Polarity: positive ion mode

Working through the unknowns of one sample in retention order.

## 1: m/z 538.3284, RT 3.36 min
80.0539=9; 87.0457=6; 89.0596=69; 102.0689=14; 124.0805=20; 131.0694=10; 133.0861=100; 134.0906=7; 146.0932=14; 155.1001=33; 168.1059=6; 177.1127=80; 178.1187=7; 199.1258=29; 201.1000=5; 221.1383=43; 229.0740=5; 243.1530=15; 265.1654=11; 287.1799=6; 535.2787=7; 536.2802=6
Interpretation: Small ions: 133.0861 C6H13O3+, 89.0596 C4H9O2+.

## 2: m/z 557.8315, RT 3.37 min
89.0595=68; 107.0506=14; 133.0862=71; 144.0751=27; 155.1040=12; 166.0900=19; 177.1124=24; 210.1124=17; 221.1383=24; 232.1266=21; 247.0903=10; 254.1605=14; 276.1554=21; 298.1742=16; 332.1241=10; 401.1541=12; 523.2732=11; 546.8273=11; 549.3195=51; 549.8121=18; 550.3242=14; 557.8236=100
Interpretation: Small ions: 133.0862 C6H13O3+, 89.0595 C4H9O2+.

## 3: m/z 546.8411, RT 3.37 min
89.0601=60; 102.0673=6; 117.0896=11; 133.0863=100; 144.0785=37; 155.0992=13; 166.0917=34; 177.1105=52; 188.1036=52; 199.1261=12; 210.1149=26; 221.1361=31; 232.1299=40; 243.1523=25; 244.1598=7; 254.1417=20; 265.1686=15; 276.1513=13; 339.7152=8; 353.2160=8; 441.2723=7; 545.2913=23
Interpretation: Small ions: 133.0863 C6H13O3+, 89.0601 C4H9O2+.

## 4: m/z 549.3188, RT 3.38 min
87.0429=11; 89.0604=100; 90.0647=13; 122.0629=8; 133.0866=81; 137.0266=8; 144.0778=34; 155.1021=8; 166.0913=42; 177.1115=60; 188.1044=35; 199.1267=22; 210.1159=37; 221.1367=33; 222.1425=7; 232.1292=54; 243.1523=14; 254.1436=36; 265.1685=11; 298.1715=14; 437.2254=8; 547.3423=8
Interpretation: Small ions: 133.0866 C6H13O3+, 89.0604 C4H9O2+.

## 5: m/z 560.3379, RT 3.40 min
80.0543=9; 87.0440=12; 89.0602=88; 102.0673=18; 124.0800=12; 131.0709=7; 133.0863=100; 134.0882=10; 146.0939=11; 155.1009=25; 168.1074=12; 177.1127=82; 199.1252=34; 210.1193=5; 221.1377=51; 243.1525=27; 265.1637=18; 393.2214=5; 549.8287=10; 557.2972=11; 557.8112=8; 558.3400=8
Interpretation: Small ions: 133.0863 C6H13O3+, 131.0709 C6H11O3+, 89.0602 C4H9O2+, 87.0440 C4H7O2+.

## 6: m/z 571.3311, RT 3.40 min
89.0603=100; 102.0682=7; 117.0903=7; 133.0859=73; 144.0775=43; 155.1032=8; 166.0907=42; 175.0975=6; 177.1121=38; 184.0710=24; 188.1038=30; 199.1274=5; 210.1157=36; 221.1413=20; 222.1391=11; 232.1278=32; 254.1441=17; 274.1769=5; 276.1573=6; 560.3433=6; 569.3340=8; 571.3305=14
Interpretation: Small ions: 133.0859 C6H13O3+, 89.0603 C4H9O2+.

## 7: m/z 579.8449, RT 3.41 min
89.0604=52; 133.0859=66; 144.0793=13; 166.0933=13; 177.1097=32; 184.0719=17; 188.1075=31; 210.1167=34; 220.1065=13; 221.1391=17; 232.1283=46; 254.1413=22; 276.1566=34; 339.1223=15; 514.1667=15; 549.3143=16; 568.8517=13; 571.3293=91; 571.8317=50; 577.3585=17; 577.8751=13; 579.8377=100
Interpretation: Small ions: 133.0859 C6H13O3+, 89.0604 C4H9O2+.

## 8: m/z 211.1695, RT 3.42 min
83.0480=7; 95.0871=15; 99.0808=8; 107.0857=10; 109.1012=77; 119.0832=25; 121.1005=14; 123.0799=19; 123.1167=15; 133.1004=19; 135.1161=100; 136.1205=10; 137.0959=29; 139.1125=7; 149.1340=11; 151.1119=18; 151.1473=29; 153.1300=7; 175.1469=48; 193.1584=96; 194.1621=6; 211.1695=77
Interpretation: Ion C13H23O2+, likely [M+H]+ of C13H22O2; structure open.
Peaks: 211.1695 C13H23O2+ precursor | 193.1584 C13H21O+ (loss of H2O) | 151.1473 C11H19+ (loss of C2H4O2) | 151.1119 C10H15O+ (loss of C3H8O) | 139.1125 C9H15O+ (loss of C4H8O) | 137.0959 C9H13O+ (loss of C4H10O) | 135.1161 C10H15+ (loss of C3H8O2) | 133.1004 C10H13+ (loss of C3H10O2) | 123.1167 C9H15+ (loss of C4H8O2) | 123.0799 C8H11O+ (loss of C5H12O) | 121.1005 C9H13+ (loss of C4H10O2) | 109.1012 C8H13+ (loss of C5H10O2) | 107.0857 C8H11+ (loss of C5H12O2) | 99.0808 C6H11O+ (loss of C7H12O)

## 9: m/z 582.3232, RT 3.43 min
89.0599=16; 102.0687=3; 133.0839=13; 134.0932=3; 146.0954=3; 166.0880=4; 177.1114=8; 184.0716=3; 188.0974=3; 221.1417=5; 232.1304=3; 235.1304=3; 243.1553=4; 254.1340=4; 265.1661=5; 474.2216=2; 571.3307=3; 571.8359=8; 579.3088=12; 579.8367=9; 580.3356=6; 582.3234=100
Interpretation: Tentative composition C28H49NNaO10+. This ion alone may not settle the call.

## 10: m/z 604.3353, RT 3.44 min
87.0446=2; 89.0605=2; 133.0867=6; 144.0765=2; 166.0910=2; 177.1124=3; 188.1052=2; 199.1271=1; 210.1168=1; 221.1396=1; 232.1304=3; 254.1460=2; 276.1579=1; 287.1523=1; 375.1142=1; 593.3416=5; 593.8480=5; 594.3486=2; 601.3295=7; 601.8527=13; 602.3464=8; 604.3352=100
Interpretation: Small ions: 144.0765 C5H10N3O2+, 133.0867 C6H13O3+, 89.0605 C4H9O2+, 87.0446 C4H7O2+.

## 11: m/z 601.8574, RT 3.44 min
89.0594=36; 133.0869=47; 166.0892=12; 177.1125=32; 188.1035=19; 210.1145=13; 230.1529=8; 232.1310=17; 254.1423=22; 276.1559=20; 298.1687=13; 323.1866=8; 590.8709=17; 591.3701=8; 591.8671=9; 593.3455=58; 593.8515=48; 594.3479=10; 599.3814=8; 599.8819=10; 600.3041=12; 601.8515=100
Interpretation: Small ions: 89.0594 C4H9O2+.

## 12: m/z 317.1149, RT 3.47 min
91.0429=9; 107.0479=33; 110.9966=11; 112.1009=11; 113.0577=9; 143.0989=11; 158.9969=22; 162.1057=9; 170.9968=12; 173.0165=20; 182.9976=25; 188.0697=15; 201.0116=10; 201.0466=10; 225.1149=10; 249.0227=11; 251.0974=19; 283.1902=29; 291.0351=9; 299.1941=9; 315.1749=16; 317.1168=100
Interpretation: Composition C19H18NaO3+; not identified further. This ion alone may not settle the call. Some main peaks are unassigned, so the spectrum may be mixed.

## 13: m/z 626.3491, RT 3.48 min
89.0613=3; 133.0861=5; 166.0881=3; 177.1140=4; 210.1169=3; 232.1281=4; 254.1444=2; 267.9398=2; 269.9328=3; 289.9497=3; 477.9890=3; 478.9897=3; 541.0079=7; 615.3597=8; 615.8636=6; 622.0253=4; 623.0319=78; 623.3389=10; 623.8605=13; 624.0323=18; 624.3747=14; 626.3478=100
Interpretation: Tentative composition C30H53NNaO11+. This ion alone may not settle the call. Some main peaks are unassigned, so the spectrum may be mixed.

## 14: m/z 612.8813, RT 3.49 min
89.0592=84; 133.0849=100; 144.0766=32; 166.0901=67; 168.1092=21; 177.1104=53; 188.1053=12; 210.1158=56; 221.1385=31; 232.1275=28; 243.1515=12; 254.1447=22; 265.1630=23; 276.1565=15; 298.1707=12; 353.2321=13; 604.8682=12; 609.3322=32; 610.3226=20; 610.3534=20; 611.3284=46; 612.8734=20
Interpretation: Small ions: 144.0766 C5H10N3O2+, 89.0592 C4H9O2+.

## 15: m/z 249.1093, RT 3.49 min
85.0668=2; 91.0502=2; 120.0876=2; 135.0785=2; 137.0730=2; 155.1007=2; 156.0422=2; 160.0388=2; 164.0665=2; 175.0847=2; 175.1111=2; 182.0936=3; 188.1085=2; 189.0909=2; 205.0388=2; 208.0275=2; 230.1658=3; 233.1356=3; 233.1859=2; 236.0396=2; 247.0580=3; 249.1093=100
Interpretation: Tentative composition C12H18NaO4+. This scan alone may not settle the call.

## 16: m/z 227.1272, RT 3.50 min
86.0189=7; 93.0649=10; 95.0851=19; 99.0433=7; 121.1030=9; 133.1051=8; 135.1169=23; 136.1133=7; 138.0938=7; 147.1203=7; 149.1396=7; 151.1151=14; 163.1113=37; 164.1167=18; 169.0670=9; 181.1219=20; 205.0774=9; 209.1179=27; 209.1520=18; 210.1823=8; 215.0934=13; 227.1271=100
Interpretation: Composition C12H19O4+; not identified further.

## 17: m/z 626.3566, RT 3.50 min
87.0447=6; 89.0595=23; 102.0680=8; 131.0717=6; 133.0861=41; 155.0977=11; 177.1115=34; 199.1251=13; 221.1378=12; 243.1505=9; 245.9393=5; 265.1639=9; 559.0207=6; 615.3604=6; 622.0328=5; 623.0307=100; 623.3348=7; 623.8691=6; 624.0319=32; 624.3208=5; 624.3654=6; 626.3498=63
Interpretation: Small ions: 133.0861 C6H13O3+, 89.0595 C4H9O2+, 87.0447 C4H7O2+.

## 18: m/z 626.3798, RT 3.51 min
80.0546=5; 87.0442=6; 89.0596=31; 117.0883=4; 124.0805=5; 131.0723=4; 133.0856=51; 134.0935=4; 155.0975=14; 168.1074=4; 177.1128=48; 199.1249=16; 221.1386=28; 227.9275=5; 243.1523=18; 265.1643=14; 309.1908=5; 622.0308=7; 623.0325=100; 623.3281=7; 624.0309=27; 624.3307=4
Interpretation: Small ions: 89.0596 C4H9O2+, 87.0442 C4H7O2+.

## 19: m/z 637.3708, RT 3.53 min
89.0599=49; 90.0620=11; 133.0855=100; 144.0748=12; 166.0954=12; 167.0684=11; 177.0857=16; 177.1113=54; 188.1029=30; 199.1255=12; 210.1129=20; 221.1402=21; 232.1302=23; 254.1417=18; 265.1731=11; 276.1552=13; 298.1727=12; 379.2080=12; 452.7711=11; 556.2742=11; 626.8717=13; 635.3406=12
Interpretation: Small ions: 89.0599 C4H9O2+.

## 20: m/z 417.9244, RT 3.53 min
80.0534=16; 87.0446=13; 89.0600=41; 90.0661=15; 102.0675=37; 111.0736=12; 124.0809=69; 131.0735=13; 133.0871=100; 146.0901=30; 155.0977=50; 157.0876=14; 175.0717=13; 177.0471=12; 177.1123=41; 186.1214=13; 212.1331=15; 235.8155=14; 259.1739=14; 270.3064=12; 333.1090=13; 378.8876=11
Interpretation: Small ions: 89.0600 C4H9O2+, 87.0446 C4H7O2+.

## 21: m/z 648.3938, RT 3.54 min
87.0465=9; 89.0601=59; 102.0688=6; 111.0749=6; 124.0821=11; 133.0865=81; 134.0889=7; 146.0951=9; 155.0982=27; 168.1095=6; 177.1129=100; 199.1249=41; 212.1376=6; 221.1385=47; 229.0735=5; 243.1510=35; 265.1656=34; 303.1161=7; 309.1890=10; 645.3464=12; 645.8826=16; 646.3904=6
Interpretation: Tentative composition C32H58NO12+. This scan alone may not settle the call.
Peaks: 265.1656 C12H25O6+ | 221.1385 C10H21O5+ | 177.1129 C8H17O4+ | 133.0865 C6H13O3+ | 89.0601 C4H9O2+

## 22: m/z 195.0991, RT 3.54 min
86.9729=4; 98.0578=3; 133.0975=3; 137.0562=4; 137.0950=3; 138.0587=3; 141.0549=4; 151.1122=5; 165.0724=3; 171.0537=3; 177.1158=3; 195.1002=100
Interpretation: Tentative composition C9H16NaO3+. This scan alone may not settle the call.
